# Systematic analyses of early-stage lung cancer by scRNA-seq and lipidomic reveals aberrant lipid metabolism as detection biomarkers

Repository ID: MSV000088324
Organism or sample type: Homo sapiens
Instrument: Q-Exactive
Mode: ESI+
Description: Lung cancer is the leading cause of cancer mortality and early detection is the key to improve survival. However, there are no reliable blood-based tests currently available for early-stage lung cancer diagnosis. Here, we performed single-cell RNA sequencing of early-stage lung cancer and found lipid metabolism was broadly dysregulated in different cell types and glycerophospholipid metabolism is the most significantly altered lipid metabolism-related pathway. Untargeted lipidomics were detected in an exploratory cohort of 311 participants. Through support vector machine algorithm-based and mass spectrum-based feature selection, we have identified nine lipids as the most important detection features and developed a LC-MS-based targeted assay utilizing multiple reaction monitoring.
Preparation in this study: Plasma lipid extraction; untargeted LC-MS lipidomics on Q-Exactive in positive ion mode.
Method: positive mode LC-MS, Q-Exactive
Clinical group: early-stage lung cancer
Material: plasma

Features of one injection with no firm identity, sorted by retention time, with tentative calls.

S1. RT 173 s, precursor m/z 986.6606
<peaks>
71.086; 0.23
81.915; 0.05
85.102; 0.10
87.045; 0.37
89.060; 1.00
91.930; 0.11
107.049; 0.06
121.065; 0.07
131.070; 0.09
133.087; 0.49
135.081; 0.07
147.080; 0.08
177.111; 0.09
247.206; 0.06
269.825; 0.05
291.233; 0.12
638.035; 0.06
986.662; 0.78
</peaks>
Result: [M+NH4]+ of C49H92O18; a weak lead is CCCCCCCCCc1ccc(OCCOCCOCCOCCOCCOCCOCCOCCOCCOCCOCCOCCOCCOCCOCCOCCOCCO)cc1 or something close to it. Class: Phenol ethers.
Candidates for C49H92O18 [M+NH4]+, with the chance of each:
CCCCCCCCCc1ccc(OCCOCCOCCOCCOCCOCCOCCOCCOCCOCCOCCOCCOCCOCCOCCOCCOCCO)cc1: 37%
CCCCCCC(C)(C)c1ccc(OCCOCCOCCOCCOCCOCCOCCOCCOCCOCCOCCOCCOCCOCCOCCOCCOCCO)cc1: 8%
CCCCCC(C)(CC)c1ccc(OCCOCCOCCOCCOCCOCCOCCOCCOCCOCCOCCOCCOCCOCCOCCOCCOCCO)cc1: 7%
none of these: 48%
Peak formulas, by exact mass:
71.086 C5H11+
85.102 C6H13+
87.045 C4H7O2+
89.060 C4H9O2+
107.049 C7H7O+
121.065 C8H9O+
131.070 C6H11O3+
133.087 C6H13O3+
135.081 C9H11O+
147.080 C10H11O+
247.206 C17H27O+
291.233 C19H31O2+
986.662 precursor

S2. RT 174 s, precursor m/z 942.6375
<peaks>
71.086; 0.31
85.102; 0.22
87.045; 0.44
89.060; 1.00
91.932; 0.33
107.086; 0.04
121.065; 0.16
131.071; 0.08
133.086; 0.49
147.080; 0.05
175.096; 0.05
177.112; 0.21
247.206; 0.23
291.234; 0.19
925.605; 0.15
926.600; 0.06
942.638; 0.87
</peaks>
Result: [M+NH4]+ of C47H88O17; a weak lead is CCCCCCCCCc1ccc(OCCOCCOCCOCCOCCOCCOCCOCCOCCOCCOCCOCCOCCOCCOCCOCCO)cc1 or something close to it.
Candidates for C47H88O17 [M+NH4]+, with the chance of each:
CCCCCCCCCc1ccc(OCCOCCOCCOCCOCCOCCOCCOCCOCCOCCOCCOCCOCCOCCOCCOCCO)cc1: 37%
CCCCCCC(C)(C)c1ccc(OCCOCCOCCOCCOCCOCCOCCOCCOCCOCCOCCOCCOCCOCCOCCOCCO)cc1: 7%
CCCCCC(C)(CC)c1ccc(OCCOCCOCCOCCOCCOCCOCCOCCOCCOCCOCCOCCOCCOCCOCCOCCO)cc1: 6%
CCCC(C)(CC(C)C)c1ccc(OCCOCCOCCOCCOCCOCCOCCOCCOCCOCCOCCOCCOCCOCCOCCOCCO)cc1: 6%
none of these: 44%
Peak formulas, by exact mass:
71.086 C5H11+
85.102 C6H13+
87.045 C4H7O2+
89.060 C4H9O2+
107.086 C8H11+
121.065 C8H9O+
131.071 C6H11O3+
133.086 C6H13O3+
147.080 C10H11O+
175.096 C8H15O4+
177.112 C8H17O4+
247.206 C17H27O+
291.234 C19H31O2+
942.638 precursor

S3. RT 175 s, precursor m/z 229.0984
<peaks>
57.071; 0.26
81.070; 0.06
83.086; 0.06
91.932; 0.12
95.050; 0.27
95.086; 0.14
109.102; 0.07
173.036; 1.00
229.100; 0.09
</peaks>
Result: Ion C11H18O3P+, likely [M+H]+ of C11H17O3P; structure open. Class: Benzene and substituted derivatives.
Candidates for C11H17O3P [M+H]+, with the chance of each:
(4-tert-butylphenoxy)-methylphosphinic acid, CC(C)(C)c1ccc(OP(C)(=O)O)cc1: 10%
[butoxy(methyl)phosphoryl]oxybenzene, CCCCOP(C)(=O)Oc1ccccc1: 5%
none of these: 85%
Peak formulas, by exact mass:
57.071 C4H9+
81.070 C6H9+
83.086 C6H11+
95.086 C7H11+
109.102 C8H13+
173.036 C7H10O3P+ (C4H8 lost)
229.100 precursor

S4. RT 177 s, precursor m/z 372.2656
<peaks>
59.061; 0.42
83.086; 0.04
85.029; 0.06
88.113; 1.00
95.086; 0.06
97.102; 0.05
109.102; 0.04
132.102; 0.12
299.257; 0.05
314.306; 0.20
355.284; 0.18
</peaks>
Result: Small ions: 97.102 C7H13+, 95.086 C7H11+, 88.113 C5H14N+, 85.029 C4H5O2+, 59.061 C2H7N2+. Formula: undetermined. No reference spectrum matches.

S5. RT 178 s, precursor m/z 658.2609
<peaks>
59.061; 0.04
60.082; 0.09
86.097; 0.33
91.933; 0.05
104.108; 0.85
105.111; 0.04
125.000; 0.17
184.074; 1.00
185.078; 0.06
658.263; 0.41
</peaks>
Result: Small ions: 104.108 C5H14NO+, 86.097 C5H12N+, 60.082 C3H10N+. Possible markers: 104.108 (choline). Formula: undetermined. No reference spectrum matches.

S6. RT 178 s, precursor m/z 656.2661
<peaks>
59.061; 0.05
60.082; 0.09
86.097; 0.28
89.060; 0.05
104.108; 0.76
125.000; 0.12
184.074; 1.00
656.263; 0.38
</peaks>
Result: Small ions: 104.108 C5H14NO+, 89.060 C4H9O2+, 86.097 C5H12N+, 60.082 C3H10N+, 59.061 C2H7N2+. Possible markers: 104.108 (choline). Ranked ion formulas (unconfirmed): C30H38N7O10+ (score 0.10, explains 95%). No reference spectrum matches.

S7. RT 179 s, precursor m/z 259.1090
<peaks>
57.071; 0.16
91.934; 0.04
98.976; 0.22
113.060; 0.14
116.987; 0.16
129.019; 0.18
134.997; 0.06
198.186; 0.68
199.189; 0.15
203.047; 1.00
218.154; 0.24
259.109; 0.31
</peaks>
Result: [M+H]+ of C12H19O4P; best candidate, uncertain: (4-tert-butylphenyl) dimethyl phosphate, COP(=O)(OC)Oc1ccc(C(C)(C)C)cc1.

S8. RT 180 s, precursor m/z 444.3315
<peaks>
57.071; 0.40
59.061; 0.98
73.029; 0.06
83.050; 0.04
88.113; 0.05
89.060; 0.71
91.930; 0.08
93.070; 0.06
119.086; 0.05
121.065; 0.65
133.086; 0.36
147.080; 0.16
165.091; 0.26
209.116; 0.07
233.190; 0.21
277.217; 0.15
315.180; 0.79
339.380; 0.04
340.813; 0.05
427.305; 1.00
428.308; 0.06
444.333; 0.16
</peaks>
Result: Likely CC(C)(C)CC(C)(C)c1ccc(OCCOCCOCCOCCOCCO)cc1 (C24H42O6, [M+NH4]+).
Candidates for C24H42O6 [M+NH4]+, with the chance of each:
CC(C)(C)CC(C)(C)c1ccc(OCCOCCOCCOCCOCCO)cc1: 72%
none of these: 28%
Peak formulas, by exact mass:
57.071 C4H9+ (piece *C(C)(C)C)
73.029 C3H5O2+
83.050 C5H7O+
93.070 C7H9+
119.086 C9H11+
121.065 C8H9O+
147.080 C10H11O+
165.091 C10H13O2+
233.190 C16H25O+ (piece *CCOc1ccc(C(C)(C)CC(C)(C)C)cc1)
315.180 C16H27O6+ (piece *c1ccc(OCCOCCOCCOCCOCCO)cc1)
427.305 C24H43O6+ (NH3 lost)
444.333 precursor

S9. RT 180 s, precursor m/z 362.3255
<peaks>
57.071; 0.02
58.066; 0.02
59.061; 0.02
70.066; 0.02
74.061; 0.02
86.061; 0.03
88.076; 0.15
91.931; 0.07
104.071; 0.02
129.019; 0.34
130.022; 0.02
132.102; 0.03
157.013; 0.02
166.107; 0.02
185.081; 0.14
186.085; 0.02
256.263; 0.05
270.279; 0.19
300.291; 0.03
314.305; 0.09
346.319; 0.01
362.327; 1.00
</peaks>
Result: Composition C20H44NO4+; not identified further.

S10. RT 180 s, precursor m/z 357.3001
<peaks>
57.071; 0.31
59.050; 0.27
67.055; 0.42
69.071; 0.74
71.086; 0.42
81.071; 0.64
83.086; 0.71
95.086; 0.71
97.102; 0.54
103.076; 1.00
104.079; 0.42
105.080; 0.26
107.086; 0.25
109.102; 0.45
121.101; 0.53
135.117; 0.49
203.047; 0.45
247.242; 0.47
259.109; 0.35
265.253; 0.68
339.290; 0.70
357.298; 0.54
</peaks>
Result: Mass differences fit H2O to 339.290. Small ions: 135.117 C10H15+, 121.101 C9H13+, 109.102 C8H13+, 107.086 C8H11+, 97.102 C7H13+, 95.086 C7H11+, 83.086 C6H11+, 81.071 C6H9+, 71.086 C5H11+, 69.071 C5H9+, 67.055 C5H7+, 59.050 C3H7O+, 57.071 C4H9+. Formula: undetermined. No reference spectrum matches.

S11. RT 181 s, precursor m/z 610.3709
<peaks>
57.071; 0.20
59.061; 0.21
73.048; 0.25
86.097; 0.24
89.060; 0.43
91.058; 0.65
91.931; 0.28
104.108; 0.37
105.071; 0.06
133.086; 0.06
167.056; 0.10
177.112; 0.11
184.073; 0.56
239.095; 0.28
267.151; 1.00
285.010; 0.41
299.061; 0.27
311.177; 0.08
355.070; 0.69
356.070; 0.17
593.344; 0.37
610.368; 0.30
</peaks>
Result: Small ions: 105.071 C8H9+, 104.108 C5H14NO+, 89.060 C4H9O2+, 86.097 C5H12N+, 59.061 C2H7N2+, 57.071 C4H9+. Possible markers: 104.108 (choline), 89.060 (polyethylene glycol unit). Formula: undetermined. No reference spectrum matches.

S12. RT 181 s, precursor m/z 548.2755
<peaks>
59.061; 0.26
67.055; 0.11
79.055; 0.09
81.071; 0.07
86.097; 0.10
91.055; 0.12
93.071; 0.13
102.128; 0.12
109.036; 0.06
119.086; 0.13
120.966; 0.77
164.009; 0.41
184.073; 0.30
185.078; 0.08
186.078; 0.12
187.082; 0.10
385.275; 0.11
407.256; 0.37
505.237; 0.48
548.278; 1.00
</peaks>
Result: Composition C27H44NNaO7P+; not identified further. Class: Glycerophospholipids.
Peak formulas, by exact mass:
67.055 C5H7+
79.055 C6H7+
81.071 C6H9+
86.097 C5H12N+
91.055 C7H7+
93.071 C7H9+
102.128 C6H16N+
119.086 C9H11+
164.009 C2H8NNaO4P+
186.078 C8H12NO4+
505.237 C25H39NaO7P+ (C2H5N lost)
548.278 precursor

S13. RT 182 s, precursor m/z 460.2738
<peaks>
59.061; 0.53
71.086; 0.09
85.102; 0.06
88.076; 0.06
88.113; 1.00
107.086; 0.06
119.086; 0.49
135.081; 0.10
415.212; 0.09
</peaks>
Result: Small ions: 119.086 C9H11+, 107.086 C8H11+, 88.113 C5H14N+, 88.076 C4H10NO+, 85.102 C6H13+, 71.086 C5H11+, 59.061 C2H7N2+. Formula: undetermined. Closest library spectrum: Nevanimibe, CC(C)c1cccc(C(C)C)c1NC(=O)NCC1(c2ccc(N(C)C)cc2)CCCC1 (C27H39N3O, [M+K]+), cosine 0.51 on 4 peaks; too weak to name it.

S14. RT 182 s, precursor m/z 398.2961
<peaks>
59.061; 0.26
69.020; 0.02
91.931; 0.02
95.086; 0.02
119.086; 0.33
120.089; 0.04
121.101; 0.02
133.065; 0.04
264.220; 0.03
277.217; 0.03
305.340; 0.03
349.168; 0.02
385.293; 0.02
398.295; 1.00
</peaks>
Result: Small ions: 119.086 C9H11+, 95.086 C7H11+, 59.061 C2H7N2+. Formula: undetermined. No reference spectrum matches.

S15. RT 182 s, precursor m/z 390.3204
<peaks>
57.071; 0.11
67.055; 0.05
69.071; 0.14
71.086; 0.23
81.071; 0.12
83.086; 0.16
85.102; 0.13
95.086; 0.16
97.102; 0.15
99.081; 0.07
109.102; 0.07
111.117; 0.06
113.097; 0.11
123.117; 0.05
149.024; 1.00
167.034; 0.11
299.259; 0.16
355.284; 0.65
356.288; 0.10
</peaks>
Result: Ion C21H44NO5+, likely [M+NH4]+ of C21H40O5; structure open.
Peak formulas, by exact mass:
57.071 C4H9+
67.055 C5H7+
69.071 C5H9+
71.086 C5H11+
81.071 C6H9+
83.086 C6H11+
85.102 C6H13+
95.086 C7H11+
97.102 C7H13+
99.081 C6H11O+
109.102 C8H13+
111.117 C8H15+
113.097 C7H13O+
123.117 C9H15+
299.259 C18H35O3+ (C3H9NO2 lost)
355.284 C21H39O4+ (H2O + NH3 lost)
